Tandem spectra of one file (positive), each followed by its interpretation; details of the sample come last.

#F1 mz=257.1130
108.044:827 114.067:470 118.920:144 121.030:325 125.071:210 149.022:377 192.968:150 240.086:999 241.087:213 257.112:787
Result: Mass differences fit NH3 to 240.086, C5H8O4 to 125.071. Ion formula probably C11H17N2O5+. Retention time: 92 s. CE 15.
Structure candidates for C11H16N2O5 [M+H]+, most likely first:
1-(beta-Ribofuranosyl)-1,4-dihydronicotinamide, NC(=O)C1=CN(C2OC(CO)C(O)C2O)C=CC1 38%
NC(=O)C1=CN(C2OC(CO)C(O)C2O)CC=C1 5%
NC(=O)C1=CC=CN(C2OC(CO)C(O)C2O)C1 3%
not listed 54%

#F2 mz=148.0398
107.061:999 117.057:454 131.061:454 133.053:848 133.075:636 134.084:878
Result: Ion formula probably C8H6NO2+. Another ion of the same compound would help confirm this. Much of the strong signal is not assigned to this ion. Retention time: 93 s. CE 15.

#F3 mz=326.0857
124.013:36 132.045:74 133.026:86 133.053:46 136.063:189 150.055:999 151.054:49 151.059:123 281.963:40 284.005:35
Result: Mass differences fit C6H8O6 to 150.055. Ion formula probably C14H16NO8+. A better scan would help confirm this. Retention time: 83 s. CE 15.

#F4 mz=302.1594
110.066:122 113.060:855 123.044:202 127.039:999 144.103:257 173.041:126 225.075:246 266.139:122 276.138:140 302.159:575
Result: Mass differences fit 2 H2O to 266.139. Fragments: 225.075 C11H13O5+, 144.103 C7H14NO2+, 127.039 C6H7O3+, 113.060 C6H9O2+. Ion formula probably C14H24NO6+. Retention time: 109 s. CE 15.

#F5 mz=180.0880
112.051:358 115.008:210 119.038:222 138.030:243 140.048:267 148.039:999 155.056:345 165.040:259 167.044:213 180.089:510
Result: Ion formula probably C7H10N5O+. A better scan would help confirm this. Much of the strong signal is not assigned to this ion. Retention time: 84 s. CE 15.

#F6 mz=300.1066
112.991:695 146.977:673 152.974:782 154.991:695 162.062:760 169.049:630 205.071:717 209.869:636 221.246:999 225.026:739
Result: Ion formula probably C13H18NO7+. A better scan would help confirm this. Much of the strong signal is not assigned to this ion. Retention time: 81 s. CE 15.

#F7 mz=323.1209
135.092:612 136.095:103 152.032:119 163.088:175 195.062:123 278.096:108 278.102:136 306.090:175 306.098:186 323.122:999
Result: Ion formula probably C13H20N2NaO6+. The call may need more than this one scan. Retention time: 121 s. CE 15.

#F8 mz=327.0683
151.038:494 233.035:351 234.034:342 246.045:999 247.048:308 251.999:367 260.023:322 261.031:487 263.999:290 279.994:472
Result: Likely metal adduct ion. Retention time: 117 s. CE 15.

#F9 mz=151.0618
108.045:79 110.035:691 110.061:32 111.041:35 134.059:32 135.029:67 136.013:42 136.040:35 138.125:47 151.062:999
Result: Composition C6H7N4O+; not identified further. Class: Imidazopyrimidines. A better scan would help confirm this. Retention time: 107 s. CE 15.

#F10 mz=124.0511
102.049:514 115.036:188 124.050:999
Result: Ion formula probably C5H6N3O+. May be an in-source fragment. Retention time: 120 s. CE 15.

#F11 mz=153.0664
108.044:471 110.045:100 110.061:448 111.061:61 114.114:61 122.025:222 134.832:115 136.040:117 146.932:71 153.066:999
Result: Mass differences fit NH3 to 136.040, CH5N to 122.025, HNCO to 110.061, CH3NO to 108.044. Ion C7H9N2O2+, likely [M+H]+ of C7H8N2O2; structure open. Retention time: 91 s. CE 15.
Structure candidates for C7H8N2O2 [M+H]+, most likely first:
N1-Methyl-2-pyridone-5-carboxamide, Cn1cc(C(N)=O)ccc1=O 30%
2-(3-oxo-4H-pyridin-2-yl)acetamide, NC(=O)CC1=NC=CCC1=O 4%
not listed 66%

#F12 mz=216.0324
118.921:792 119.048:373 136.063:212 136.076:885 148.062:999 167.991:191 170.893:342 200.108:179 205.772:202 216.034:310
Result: Mass differences fit SO3 to 136.076. Ion formula probably C8H10NO4S+. A better scan would help confirm this. Much of the strong signal is not assigned to this ion. Retention time: 71 s. CE 15.

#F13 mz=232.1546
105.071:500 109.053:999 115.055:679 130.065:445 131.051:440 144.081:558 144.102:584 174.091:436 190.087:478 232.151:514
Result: Ranked ion formulas (unconfirmed): C11H22NO4+ 0.25. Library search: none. Retention time: 119 s. CE 15.

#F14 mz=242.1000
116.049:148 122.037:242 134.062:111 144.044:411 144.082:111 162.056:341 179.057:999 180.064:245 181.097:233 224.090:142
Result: Mass differences fit H2O to 224.090. Composition C9H17NNaO5+; not identified further. Another ion of the same compound would help confirm this. Retention time: 111 s. CE 15.

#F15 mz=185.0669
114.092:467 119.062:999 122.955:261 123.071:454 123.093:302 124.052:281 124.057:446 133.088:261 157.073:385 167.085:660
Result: Mass differences fit CO to 157.073. Ion formula probably C6H9N4O3+. Another ion of the same compound would help confirm this. Much of the strong signal is not assigned to this ion. Retention time: 78 s. CE 15.

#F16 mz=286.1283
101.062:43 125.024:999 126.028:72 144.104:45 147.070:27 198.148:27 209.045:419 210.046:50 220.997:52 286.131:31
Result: Ranked ion formulas (unconfirmed): C13H20NO6+ 0.54. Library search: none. Retention time: 100 s. CE 15.

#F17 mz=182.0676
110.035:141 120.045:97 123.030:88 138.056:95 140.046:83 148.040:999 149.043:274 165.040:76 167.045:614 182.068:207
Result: Ion C6H8N5O2+, likely [M+H]+ of C6H7N5O2; structure open. A better scan would help confirm this. Retention time: 88 s. CE 15.

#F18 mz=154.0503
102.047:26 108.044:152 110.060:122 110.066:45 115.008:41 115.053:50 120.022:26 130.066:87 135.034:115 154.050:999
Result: Mass differences fit CO2 to 110.060, CH2O2 to 108.044. Composition C7H8NO3+; not identified further. A better scan would help confirm this. Retention time: 113 s. CE 15.

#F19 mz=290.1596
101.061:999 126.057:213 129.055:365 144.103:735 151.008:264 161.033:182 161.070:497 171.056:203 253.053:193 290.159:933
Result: Mass differences fit C6H10O4 to 144.103. Ion formula probably C13H24NO6+. A better scan would help confirm this. Retention time: 101 s. CE 15.

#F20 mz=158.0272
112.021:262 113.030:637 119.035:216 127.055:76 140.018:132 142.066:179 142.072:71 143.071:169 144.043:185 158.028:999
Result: Mass differences fit H2O to 140.018, CH2O2 to 112.021. Fragments: 140.018 C6H6NOS+, 112.021 C5H6NS+. Ion C6H8NO2S+, likely [M+H]+ of C6H7NO2S; structure open. Retention time: 116 s. CE 15.
Structure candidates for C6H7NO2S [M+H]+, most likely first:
Cc1ncsc1CC(=O)O 19%
not listed 81%

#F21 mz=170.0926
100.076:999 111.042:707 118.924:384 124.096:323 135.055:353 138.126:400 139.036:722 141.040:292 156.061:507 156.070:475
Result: Mass differences fit H2O + NH3 to 135.055. Formula: undetermined. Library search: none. Retention time: 76 s. CE 15.

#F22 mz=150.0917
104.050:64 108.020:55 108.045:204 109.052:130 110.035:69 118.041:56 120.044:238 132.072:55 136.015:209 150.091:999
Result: Mass differences fit C3H6 to 108.045, C2H6O to 104.050. Ion formula probably C9H12NO+. Retention time: 103 s. CE 15.
Structure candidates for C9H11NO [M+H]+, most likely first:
4-(cyclopropylamino)phenol, Oc1ccc(NC2CC2)cc1 11%
not listed 89%

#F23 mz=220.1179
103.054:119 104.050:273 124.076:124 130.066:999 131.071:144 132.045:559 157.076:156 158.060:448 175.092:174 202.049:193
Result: [M+H]+ of C9H17NO5, probably pantothenic acid, CC(C)(CO)C(O)C(=O)NCCC(=O)O. Retention time: 112 s. CE 15.
Structure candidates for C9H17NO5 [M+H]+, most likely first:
pantothenic acid, CC(C)(CO)C(O)C(=O)NCCC(=O)O 76%
3-[(2,4-dihydroxy-4-methylpentanoyl)amino]propanoic acid, CC(C)(O)CC(O)C(=O)NCCC(=O)O 3%
not listed 21%

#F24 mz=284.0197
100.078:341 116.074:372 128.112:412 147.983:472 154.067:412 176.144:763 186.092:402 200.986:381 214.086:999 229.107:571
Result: Ion formula probably C9H11NNaO6S+. Another ion of the same compound would help confirm this. Much of the strong signal is not assigned to this ion. Retention time: 73 s. CE 15.

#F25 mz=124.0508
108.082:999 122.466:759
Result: Ion formula probably C5H6N3O+. May be an in-source fragment. Much of the strong signal is not assigned to this ion. Retention time: 100 s. CE 15.

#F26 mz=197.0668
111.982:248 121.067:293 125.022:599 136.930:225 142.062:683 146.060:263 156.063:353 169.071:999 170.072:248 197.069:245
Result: Mass differences fit CO to 169.071. Ion formula probably C7H9N4O3+. Retention time: 80 s. CE 15.

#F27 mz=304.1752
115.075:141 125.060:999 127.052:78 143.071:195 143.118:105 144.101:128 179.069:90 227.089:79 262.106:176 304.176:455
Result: Ion C14H26NO6+, likely [M+H]+ of C14H25NO6; structure open. Retention time: 121 s. CE 15.

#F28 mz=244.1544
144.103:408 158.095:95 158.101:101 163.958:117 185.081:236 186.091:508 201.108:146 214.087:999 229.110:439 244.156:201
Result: Mass differences fit C3H9N to 185.081. Ion formula probably C12H22NO4+. A better scan would help confirm this. Much of the strong signal is not assigned to this ion. Retention time: 128 s. CE 15.

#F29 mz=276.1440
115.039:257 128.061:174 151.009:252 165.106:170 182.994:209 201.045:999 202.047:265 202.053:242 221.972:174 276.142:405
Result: Fragments with one fitting formula: 115.039 C5H7O3+. Formula: undetermined. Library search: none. Retention time: 89 s. CE 15.

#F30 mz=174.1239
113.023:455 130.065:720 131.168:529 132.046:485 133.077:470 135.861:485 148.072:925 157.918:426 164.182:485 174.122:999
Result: Formula: undetermined. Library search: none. Retention time: 75 s. CE 15.

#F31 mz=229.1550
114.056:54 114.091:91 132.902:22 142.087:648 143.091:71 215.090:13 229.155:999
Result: [M]+ of C11H21N2O3; best candidate, uncertain: Tmap, CC(C(=O)N1CCCC1C(=O)[O-])[N+](C)(C)C. Retention time: 94 s. CE 15.
Structure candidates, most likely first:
Tmap, CC(C(=O)N1CCCC1C(=O)[O-])[N+](C)(C)C as [M]+ 67%
C[N+](C)(C)CCC(=O)N1CCCC1C(=O)O as [M]+ (in silico) 3%
not listed 30%

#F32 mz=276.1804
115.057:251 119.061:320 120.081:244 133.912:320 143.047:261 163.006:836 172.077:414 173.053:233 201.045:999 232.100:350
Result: Fragments with one fitting formula: 120.081 C8H10N+. Formula: undetermined. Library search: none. Retention time: 126 s. CE 15.

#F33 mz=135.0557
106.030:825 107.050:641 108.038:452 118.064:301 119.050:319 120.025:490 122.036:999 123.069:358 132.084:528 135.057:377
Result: Composition C7H7N2O+; not identified further. A better scan would help confirm this. Much of the strong signal is not assigned to this ion. Retention time: 128 s. CE 15.

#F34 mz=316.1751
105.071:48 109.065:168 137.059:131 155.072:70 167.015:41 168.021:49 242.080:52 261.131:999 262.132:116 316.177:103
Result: Ion formula probably C15H26NO6+. A better scan would help confirm this. Retention time: 125 s. CE 15.

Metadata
Acquired on: Waters SYNAPT G2-S
